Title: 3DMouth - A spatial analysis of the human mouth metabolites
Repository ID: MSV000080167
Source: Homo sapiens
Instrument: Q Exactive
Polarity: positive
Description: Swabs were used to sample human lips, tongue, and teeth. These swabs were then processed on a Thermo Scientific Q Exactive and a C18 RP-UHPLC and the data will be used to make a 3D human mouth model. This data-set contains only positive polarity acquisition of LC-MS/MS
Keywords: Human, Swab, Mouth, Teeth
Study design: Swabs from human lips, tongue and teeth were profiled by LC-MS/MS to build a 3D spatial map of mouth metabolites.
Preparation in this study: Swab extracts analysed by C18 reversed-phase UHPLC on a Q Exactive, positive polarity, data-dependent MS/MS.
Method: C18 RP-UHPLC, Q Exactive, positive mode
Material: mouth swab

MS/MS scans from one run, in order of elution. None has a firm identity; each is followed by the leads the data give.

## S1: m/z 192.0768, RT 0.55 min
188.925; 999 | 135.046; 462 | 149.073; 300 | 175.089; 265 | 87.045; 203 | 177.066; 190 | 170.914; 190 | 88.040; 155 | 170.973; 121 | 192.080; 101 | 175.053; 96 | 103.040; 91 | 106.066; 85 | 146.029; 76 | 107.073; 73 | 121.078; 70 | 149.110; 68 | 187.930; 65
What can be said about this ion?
Ion formula C9H10N3O2+; adduct and structure open. A better scan would help confirm this.

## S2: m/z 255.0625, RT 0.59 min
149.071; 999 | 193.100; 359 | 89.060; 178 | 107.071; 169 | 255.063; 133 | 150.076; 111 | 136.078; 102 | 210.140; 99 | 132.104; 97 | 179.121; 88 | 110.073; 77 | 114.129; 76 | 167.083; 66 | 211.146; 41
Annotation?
Low-mass fragments fit 107.071 C4H11O3+, 89.060 C4H9O2+. Possible markers: 89.060 (polyethylene glycol unit).

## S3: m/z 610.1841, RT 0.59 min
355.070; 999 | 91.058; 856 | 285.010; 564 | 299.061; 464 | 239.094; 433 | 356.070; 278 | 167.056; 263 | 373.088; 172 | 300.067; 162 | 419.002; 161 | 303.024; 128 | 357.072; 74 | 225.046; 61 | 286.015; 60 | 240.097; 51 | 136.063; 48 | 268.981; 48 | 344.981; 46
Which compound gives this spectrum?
Likely siloxane background ion.

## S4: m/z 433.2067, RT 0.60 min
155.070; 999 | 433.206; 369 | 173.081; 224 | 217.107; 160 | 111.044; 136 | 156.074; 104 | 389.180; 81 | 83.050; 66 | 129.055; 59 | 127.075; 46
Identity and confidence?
Tentatively 1,4,7,14,17,20-hexaoxacyclohexacosane-8,13,21,26-tetrone, O=C1CCCCC(=O)OCCOCCOC(=O)CCCCC(=O)OCCOCCO1 (C20H32O10, [M+H]+). Class: Carboxylic acids and derivatives.
Chance of each structure for C20H32O10 [M+H]+: 0.67 1,4,7,14,17,20-hexaoxacyclohexacosane-8,13,21,26-tetrone, O=C1CCCCC(=O)OCCOCCOC(=O)CCCCC(=O)OCCOCCO1 | 0.33 something else
Annotated peaks: 433.206 precursor | 389.180 C18H29O9+ loss of C2H4O | 217.107 C10H17O5+ | 173.081 C8H13O4+ | 129.055 C6H9O3+ | 127.075 C7H11O2+ | 111.044 C6H7O2+ | 83.050 C5H7O+

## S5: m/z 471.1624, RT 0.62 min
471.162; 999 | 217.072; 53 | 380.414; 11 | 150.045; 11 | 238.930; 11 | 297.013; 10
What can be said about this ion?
Tentatively 1,4,7,14,17,20-hexaoxacyclohexacosane-8,13,21,26-tetrone, O=C1CCCCC(=O)OCCOCCOC(=O)CCCCC(=O)OCCOCCO1 (C20H32O10, [M+K]+). Class: Carboxylic acids and derivatives. Another ion of the same compound would help confirm this.
Annotated peaks: 471.162 precursor | 217.072 C9H13O6+

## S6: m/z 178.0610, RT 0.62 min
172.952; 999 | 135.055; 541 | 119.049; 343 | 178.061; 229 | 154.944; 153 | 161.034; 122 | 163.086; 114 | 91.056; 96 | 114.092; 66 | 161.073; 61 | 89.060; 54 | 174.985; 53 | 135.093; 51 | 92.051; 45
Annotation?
Ion formula C8H8N3O2+; adduct and structure open.

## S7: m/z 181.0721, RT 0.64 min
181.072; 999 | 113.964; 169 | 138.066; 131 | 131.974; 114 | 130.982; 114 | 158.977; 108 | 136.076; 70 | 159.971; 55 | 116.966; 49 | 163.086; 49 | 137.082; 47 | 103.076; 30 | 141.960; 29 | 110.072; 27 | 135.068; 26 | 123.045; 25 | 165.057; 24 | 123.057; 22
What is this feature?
Likely formula C7H8N4O2 ([M+H]+, ion C7H9N4O2+).

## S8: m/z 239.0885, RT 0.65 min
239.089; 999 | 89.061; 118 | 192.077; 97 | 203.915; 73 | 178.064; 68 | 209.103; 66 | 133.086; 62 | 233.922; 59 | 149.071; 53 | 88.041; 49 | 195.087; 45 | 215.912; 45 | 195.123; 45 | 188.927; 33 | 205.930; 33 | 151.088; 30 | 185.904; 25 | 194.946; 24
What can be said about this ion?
Ion formula C10H16NaO5+; adduct and structure open. Another ion of the same compound would help confirm this.

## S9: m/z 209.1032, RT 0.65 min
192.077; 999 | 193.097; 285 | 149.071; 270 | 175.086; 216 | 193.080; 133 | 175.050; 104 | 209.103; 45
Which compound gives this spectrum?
Likely formula C9H12N4O2 ([M+H]+, ion C9H13N4O2+).
Chance of each structure for C9H12N4O2 [M+H]+: 0.41 [3-(carbamoylamino)-4-methylphenyl]urea, Cc1ccc(NC(N)=O)cc1NC(N)=O | 0.03 [3-(carbamoylamino)-2-methylphenyl]urea, Cc1c(NC(N)=O)cccc1NC(N)=O | 0.56 something else
Annotated peaks: 209.103 precursor | 192.077 C9H10N3O2+ loss of NH3 | 149.071 C8H9N2O+ loss of CH4N2O

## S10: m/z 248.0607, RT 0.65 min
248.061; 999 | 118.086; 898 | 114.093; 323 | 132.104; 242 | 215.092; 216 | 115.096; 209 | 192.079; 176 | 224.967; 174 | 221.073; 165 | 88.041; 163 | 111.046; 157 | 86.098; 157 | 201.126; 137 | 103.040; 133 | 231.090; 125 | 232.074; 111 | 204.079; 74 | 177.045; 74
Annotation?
Low-mass fragments fit 118.086 C5H12NO2+, 114.093 C6H12NO+, 111.046 C6H7O2+, 88.041 C3H6NO2+, 86.098 C5H12N+. Possible markers: 86.098 (leucine or isoleucine immonium).

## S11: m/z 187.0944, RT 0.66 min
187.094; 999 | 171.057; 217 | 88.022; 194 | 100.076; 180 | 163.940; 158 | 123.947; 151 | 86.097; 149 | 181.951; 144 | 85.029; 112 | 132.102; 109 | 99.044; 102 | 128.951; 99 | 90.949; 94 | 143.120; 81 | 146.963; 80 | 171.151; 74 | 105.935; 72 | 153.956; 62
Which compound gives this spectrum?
Likely inorganic or metal-containing ion. A better scan would help confirm this.

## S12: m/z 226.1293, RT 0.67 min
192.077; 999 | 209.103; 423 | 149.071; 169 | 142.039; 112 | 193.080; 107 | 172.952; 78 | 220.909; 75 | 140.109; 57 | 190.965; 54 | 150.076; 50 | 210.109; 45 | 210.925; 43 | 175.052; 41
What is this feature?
Tentative composition C9H16N5O2+. Much of the strong signal is not assigned to this ion.

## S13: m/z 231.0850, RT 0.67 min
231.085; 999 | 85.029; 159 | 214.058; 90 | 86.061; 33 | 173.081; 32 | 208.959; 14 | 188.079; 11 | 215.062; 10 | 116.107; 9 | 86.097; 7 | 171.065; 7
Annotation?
Likely formula C9H12N4O2 ([M+Na]+, ion C9H12N4NaO2+). A better scan would help confirm this.
Annotated peaks: 231.085 precursor | 214.058 C9H9N3NaO2+ loss of NH3 | 188.079 C8H11N3NaO+ loss of HNCO | 171.065 C7H8N4Na+ loss of C2H4O2 | 86.061 C4H8NO+ | 85.029 C4H5O2+

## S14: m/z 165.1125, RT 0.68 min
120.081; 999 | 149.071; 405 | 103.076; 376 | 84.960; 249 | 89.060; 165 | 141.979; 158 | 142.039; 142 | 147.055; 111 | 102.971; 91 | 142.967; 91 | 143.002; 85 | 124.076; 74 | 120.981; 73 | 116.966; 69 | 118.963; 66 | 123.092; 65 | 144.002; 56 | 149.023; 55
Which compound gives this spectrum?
Low-mass fragments fit 123.092 C7H11N2+, 89.060 C4H9O2+. Possible markers: 89.060 (polyethylene glycol unit).

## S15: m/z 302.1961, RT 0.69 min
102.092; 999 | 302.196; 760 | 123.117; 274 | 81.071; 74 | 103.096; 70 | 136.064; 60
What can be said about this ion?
Tentatively CC1(C)CC(OC(=O)CCC(=O)O)CC(C)(C)N1CCO (C15H27NO5, [M+H]+).
Chance of each structure for C15H27NO5 [M+H]+: 0.64 CC1(C)CC(OC(=O)CCC(=O)O)CC(C)(C)N1CCO | 0.05 CC1(C)CC(O)CC(C)(C)N1CCOC(=O)CCC(=O)O | 0.04 CCON1C(C)(C)CC(OC(=O)CCC(=O)O)CC1(C)C | 0.03 CC(O)N1C(C)(C)CC(OC(=O)CCC(=O)O)CC1(C)C | 0.24 something else
Annotated peaks: 302.196 precursor | 123.117 C9H15+ | 102.092 C5H12NO+ | 81.071 C6H9+

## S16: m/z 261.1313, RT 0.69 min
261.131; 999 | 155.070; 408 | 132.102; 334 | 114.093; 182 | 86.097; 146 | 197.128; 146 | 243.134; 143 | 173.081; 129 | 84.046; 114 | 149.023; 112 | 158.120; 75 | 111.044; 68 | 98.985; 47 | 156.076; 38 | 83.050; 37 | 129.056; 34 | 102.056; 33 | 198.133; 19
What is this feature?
Low-mass fragments fit 114.093 C6H12NO+, 102.056 C4H8NO2+, 86.097 C5H12N+, 84.046 C4H6NO+. Possible markers: 86.097 (leucine or isoleucine immonium), 84.046 (glutamate or glutamine fragment).

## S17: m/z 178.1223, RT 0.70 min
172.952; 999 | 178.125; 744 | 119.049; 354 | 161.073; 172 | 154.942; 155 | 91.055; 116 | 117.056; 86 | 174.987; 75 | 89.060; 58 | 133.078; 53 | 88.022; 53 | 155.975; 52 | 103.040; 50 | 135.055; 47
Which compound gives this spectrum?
Losses from the precursor: C3H9N to 119.049. Low-mass fragments fit 91.055 C7H7+.

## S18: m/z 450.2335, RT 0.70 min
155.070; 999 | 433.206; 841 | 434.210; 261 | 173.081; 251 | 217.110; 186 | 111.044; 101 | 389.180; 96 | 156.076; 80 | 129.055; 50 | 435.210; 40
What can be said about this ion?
Likely 1,4,7,14,17,20-hexaoxacyclohexacosane-8,13,21,26-tetrone, O=C1CCCCC(=O)OCCOCCOC(=O)CCCCC(=O)OCCOCCO1 (C20H32O10, [M+NH4]+).
Chance of each structure for C20H32O10 [M+NH4]+: 0.74 1,4,7,14,17,20-hexaoxacyclohexacosane-8,13,21,26-tetrone, O=C1CCCCC(=O)OCCOCCOC(=O)CCCCC(=O)OCCOCCO1 | 0.26 something else
Annotated peaks: 433.206 C20H33O10+ loss of NH3 | 389.180 C18H29O9+ loss of C2H7NO | 173.081 C8H13O4+ | 129.055 C6H9O3+ | 111.044 C6H7O2+

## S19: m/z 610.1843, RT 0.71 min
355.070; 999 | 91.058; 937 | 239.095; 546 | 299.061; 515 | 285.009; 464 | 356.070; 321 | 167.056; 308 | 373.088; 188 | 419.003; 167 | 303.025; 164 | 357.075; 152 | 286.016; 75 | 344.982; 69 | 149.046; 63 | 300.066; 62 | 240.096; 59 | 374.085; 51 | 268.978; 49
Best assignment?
Likely siloxane background ion.

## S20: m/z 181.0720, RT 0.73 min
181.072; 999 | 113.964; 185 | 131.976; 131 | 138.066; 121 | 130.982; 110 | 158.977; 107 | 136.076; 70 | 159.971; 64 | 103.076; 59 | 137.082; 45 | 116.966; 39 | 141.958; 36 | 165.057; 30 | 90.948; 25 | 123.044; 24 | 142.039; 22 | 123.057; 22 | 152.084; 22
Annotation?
Likely formula C7H8N4O2 ([M+H]+, ion C7H9N4O2+).

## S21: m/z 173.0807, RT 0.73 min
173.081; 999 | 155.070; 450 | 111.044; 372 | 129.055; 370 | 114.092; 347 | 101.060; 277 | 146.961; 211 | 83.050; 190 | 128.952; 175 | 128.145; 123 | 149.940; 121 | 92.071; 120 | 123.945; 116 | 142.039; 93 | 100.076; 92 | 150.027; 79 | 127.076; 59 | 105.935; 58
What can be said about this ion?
Tentative composition C8H13O4+. Possibly formed in the source.
Annotated peaks: 173.081 precursor | 129.055 C6H9O3+ loss of C2H4O | 127.076 C7H11O2+ loss of CH2O2 | 111.044 C6H7O2+ loss of C2H6O2 | 101.060 C5H9O2+ loss of C3H4O2 | 83.050 C5H7O+ loss of C3H6O3

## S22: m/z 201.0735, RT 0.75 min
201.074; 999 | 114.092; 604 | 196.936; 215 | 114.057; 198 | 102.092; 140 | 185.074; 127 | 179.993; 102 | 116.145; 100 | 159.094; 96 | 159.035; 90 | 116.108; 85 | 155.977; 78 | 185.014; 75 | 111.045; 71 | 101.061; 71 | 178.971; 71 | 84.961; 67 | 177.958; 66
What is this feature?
Tentative composition C7H14NaO5+. The call may need more than this one scan.

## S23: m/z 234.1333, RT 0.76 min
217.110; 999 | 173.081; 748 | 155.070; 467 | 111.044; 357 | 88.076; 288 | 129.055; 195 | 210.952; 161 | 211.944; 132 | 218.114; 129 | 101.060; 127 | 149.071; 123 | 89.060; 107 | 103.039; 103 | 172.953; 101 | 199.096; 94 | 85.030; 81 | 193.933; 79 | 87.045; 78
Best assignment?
Ion formula C10H20NO5+; adduct and structure open.
Annotated peaks: 199.096 C10H15O4+ loss of H2O + NH3 | 173.081 C8H13O4+ loss of C2H7NO | 129.055 C6H9O3+ | 111.044 C6H7O2+ | 103.039 C4H7O3+ | 101.060 C5H9O2+ | 89.060 C4H9O2+ | 87.045 C4H7O2+ | 85.030 C4H5O2+

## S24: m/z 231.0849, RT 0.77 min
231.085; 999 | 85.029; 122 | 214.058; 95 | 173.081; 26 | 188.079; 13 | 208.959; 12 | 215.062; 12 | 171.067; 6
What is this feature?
Likely formula C9H12N4O2 ([M+Na]+, ion C9H12N4NaO2+). A better scan would help confirm this.
Annotated peaks: 231.085 precursor | 214.058 C9H9N3NaO2+ loss of NH3 | 188.079 C8H11N3NaO+ loss of HNCO | 173.081 C7H10N4Na+ loss of C2H2O2 | 171.067 C9H7N4+ loss of H5NaO2 | 85.029 C4H5O2+

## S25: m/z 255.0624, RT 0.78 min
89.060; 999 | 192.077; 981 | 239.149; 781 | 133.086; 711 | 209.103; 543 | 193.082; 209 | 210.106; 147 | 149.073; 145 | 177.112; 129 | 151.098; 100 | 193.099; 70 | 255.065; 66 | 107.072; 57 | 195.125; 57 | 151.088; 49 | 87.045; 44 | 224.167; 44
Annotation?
Ion formula C10H16KO5+; adduct and structure open. Another ion of the same compound would help confirm this. Much of the strong signal is not assigned to this ion.
